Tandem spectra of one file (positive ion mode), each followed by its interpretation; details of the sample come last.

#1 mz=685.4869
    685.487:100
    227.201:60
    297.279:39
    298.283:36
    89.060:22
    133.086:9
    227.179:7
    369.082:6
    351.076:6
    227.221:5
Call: Small ions: 133.086 C6H13O3+, 89.060 C4H9O2+. It comes off at 409 s.

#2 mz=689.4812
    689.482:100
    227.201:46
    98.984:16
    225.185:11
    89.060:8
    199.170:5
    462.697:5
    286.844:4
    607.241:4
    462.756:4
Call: Small ions: 89.060 C4H9O2+. Formula candidates: C35H70NaO11+ (score 0.19, explains 62%). It comes off at 412 s.

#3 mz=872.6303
    171.138:100 <C10H19O2+>
    227.201:92 <C14H27O2+>
    199.169:55 <C12H23O2+>
    57.070:7 <C4H9+>
    89.060:3
    71.086:2
    95.086:2
Call: Likely CCCCCCCCCCCC(=O)OCCOCCOCCOCCOCCOCCOCCOCCOCCOCCOCCOCCOC(=O)CCCCCCC or a close isomer (C44H86O15, [M+NH4]+). It comes off at 414 s.
Candidates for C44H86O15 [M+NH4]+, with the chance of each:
- CCCCCCCCCCCC(=O)OCCOCCOCCOCCOCCOCCOCCOCCOCCOCCOCCOCCOC(=O)CCCCCCC 0.74
- CCCCCCCCCCCC(=O)OCCOCCOCCOCCOCCOCCOCCOCCOCCOCCOCCOCCOC(=O)C(CC)CCCC 0.03
- other 0.23

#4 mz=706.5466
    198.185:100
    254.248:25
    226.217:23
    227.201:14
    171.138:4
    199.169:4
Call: Formula candidates: C38H76NO10+ (score 0.87, explains 94%). Under C38H76NO10+: fragment formulas: 254.248 C16H32NO+, 227.201 C14H27O2+, 226.217 C14H28NO+, 198.185 C12H24NO+. It comes off at 415 s.

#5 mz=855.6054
    171.138:100 <C10H19O2+>
    227.201:100 <C14H27O2+>
    199.169:14 <C12H23O2+>
    57.070:7 <C4H9+>
    228.204:3
Call: Likely CCCCCCCCCCCC(=O)OCCOCCOCCOCCOCCOCCOCCOCCOCCOCCOCCOCCOC(=O)CCCCCCC or a close isomer (C44H86O15, [M+H]+). It comes off at 415 s.
Candidates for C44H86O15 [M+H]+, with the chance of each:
- CCCCCCCCCCCC(=O)OCCOCCOCCOCCOCCOCCOCCOCCOCCOCCOCCOCCOC(=O)CCCCCCC 0.71
- CCCCCCCCCCCC(=O)OCCOCCOCCOCCOCCOCCOCCOCCOCCOCCOCCOCCOC(=O)C(CC)CCCC 0.05
- other 0.24

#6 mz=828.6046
    171.138:100 <C10H19O2+>
    227.201:93 <C14H27O2+>
    199.169:65 <C12H23O2+>
    57.070:7 <C4H9+>
    89.060:3
    95.086:2
    71.086:2
Call: Likely CCCCCCCCCCCC(=O)OCCOCCOCCOCCOCCOCCOCCOCCOCCOCCOCCOC(=O)CCCCCCC or a close isomer (C42H82O14, [M+NH4]+). Class: Glycerolipids. It comes off at 416 s.
Candidates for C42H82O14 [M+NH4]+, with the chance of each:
- CCCCCCCCCCCC(=O)OCCOCCOCCOCCOCCOCCOCCOCCOCCOCCOCCOC(=O)CCCCCCC 0.74
- other 0.26

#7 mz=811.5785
    171.138:100 <C10H19O2+>
    227.201:97 <C14H27O2+>
    199.169:15 <C12H23O2+>
    57.070:7 <C4H9+>
    228.204:2
    109.101:2
Call: Likely CCCCCCCCCCCC(=O)OCCOCCOCCOCCOCCOCCOCCOCCOCCOCCOCCOC(=O)CCCCCCC or a close isomer (C42H82O14, [M+H]+). It comes off at 417 s.
Candidates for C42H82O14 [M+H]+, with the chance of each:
- CCCCCCCCCCCC(=O)OCCOCCOCCOCCOCCOCCOCCOCCOCCOCCOCCOC(=O)CCCCCCC 0.70
- CCCCCCCCCCCC(=O)OCCOCCOCCOCCOCCOCCOCCOCCOCCOCCOCCOC(=O)C(CC)CCCC 0.08
- other 0.22

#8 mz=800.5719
    311.295:100 <C20H39O2+>
    89.060:15 <C4H9O2+>
    227.201:13 <C14H27O2+>
    171.138:11 <C10H19O2+>
    103.039:11 <C4H7O3+>
    133.086:6 <C6H13O3+>
    184.074:5
    369.303:5
    87.044:4 <C4H7O2+>
    95.086:2
Call: Likely CCCCCCCCCCCCCCCCCC(=O)OCCOCCOCCOCCOCCOCCOCCOCCOCCOCCOCC(=O)O or a close isomer (C40H78O14, [M+NH4]+). It comes off at 420 s.
Candidates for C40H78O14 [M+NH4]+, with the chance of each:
- CCCCCCCCCCCCCCCCCC(=O)OCCOCCOCCOCCOCCOCCOCCOCCOCCOCCOCC(=O)O 0.73
- other 0.27

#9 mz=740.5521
    171.138:100 <C10H19O2+>
    227.201:94 <C14H27O2+>
    199.169:52 <C12H23O2+>
    57.070:6 <C4H9+>
Call: Likely CCCCCCCCCCCC(=O)OCCOCCOCCOCCOCCOCCOCCOCCOCCOC(=O)CCCCCCC or a close isomer (C38H74O12, [M+NH4]+). Class: Glycerolipids. It comes off at 420 s.
Candidates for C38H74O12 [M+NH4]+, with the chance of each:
- CCCCCCCCCCCC(=O)OCCOCCOCCOCCOCCOCCOCCOCCOCCOC(=O)CCCCCCC 0.73
- CCCCCCCCCCCC(=O)OCCOCCOCCOCCOCCOCCOCCOCCOCCOC(=O)C(CC)CCCC 0.06
- other 0.21

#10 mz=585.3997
    585.398:100 <precursor>
    319.137:22 <C12H24NaO8+>
    275.110:19 <C10H20NaO7+>
    299.139:9
    527.393:6 <C28H56NaO7+ loss of C2H2O2>
    261.131:3 <C10H22NaO6+>
    171.138:3 <C10H19O2+>
    355.661:3
    363.721:2
    173.960:2
Call: [M+Na]+ of C30H58O9; a weak lead is CCCCCCCCCCCCCCCCCC(=O)OCCOCCOCCOCCOCCOCC(=O)O or something close to it. It comes off at 423 s.
Candidates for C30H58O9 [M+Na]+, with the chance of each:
- CCCCCCCCCCCCCCCCCC(=O)OCCOCCOCCOCCOCCOCC(=O)O 0.69
- other 0.31

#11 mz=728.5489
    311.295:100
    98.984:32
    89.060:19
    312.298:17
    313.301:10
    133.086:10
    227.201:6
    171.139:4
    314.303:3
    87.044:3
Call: Small ions: 133.086 C6H13O3+, 89.060 C4H9O2+. It comes off at 424 s.

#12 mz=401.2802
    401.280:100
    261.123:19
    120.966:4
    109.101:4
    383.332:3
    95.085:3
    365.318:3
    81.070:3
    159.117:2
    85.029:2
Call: Formula candidates: C24H37N2O3+ (score 0.68, explains 58%). If right, neutral C24H36N2O3, [M+H]+. Under C24H37N2O3+: peaks explained: 261.123 C14H17N2O3+, 159.117 C12H15+, 109.101 C8H13+, 95.085 C7H11+, 85.029 C4H5O2+, 81.070 C6H9+. It comes off at 426 s.

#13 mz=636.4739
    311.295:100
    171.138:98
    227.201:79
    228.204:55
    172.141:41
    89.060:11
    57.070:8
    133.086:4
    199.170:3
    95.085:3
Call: Small ions: 171.138 C10H19O2+, 89.060 C4H9O2+, 57.070 C4H9+. Formula candidates: C39H62N3O4+ (score 0.14, explains 77%). It comes off at 427 s.

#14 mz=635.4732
    227.201:100 <C14H27O2+>
    171.138:98 <C10H19O2+>
    143.107:15 <C8H15O2+>
    255.232:14 <C16H31O2+>
    57.070:7 <C4H9+>
    228.204:7
    172.142:4
    71.086:3
Call: Tentative composition C34H67O10+. It comes off at 428 s.
Candidates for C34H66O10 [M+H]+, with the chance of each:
- CCCCCCCCCCCC(=O)OCCOCCOCCOCCOCCOCCOCCOC(=O)CCCCCCC 0.44
- other 0.56

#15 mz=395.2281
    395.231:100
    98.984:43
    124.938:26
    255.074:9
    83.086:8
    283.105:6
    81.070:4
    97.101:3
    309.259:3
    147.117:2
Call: Small ions: 147.117 C11H15+, 97.101 C7H13+, 83.086 C6H11+, 81.070 C6H9+. It comes off at 429 s.

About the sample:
Sample origin: Homo sapiens
MS platform: Q Exactive
Treatment: bacteriophage therapy with antibiotics
Clinical group: Staphylococcus aureus device infection
Material: saliva swab
Time: day 18
Method: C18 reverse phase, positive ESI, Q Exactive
Extract: methanol-water (4:1)
Dataset: Bacteriophage
Tags: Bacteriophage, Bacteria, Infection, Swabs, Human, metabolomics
